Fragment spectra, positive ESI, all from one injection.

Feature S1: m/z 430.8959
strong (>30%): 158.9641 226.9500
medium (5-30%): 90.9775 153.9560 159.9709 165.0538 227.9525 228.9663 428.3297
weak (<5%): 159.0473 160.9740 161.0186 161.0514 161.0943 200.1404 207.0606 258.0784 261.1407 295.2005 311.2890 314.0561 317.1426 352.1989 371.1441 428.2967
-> Likely inorganic or metal-containing ion. (p = 0.80). RT 12.3 min.

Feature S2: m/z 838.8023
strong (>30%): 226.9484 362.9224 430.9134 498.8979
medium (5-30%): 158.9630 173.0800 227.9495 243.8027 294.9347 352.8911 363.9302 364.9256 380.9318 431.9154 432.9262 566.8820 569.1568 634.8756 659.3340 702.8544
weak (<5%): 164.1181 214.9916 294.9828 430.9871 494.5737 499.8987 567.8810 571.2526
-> Probably not a sample metabolite as such: salt cluster ion, C9H11N2O25Na11K+. (p = 0.71). RT 12.0 min.

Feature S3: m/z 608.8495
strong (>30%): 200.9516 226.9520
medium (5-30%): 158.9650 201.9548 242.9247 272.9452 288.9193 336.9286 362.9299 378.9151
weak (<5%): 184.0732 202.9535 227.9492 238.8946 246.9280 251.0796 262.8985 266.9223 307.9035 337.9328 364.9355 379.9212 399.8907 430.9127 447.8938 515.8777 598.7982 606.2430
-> Likely inorganic or metal-containing ion. This scan alone may not settle the call. (p = 0.64). RT 13.2 min.

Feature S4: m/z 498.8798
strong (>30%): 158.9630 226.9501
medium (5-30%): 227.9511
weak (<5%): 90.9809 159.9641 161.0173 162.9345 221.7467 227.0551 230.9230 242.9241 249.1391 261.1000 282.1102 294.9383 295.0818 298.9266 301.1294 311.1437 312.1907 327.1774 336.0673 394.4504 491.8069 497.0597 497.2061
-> Likely inorganic or metal-containing ion. (p = 0.80). RT 12.0 min.

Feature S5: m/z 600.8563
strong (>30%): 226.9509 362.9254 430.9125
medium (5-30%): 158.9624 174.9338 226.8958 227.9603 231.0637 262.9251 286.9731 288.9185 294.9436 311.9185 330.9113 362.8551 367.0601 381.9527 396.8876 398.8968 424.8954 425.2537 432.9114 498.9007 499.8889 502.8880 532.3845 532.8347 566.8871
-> Likely inorganic or metal-containing ion. This scan alone may not settle the call. (p = 0.61). RT 13.2 min.

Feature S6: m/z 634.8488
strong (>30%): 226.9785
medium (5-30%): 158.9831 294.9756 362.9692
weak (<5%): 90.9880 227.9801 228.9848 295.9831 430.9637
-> Likely inorganic or metal-containing ion. (p = 0.80). RT 12.6 min.

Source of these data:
Source: Acropora yongei
Acquired on: maXis
Extract: 70% methanol
Method: C18 UPLC, positive ESI, maXis Q-TOF
Material: coral tissue extract
Title: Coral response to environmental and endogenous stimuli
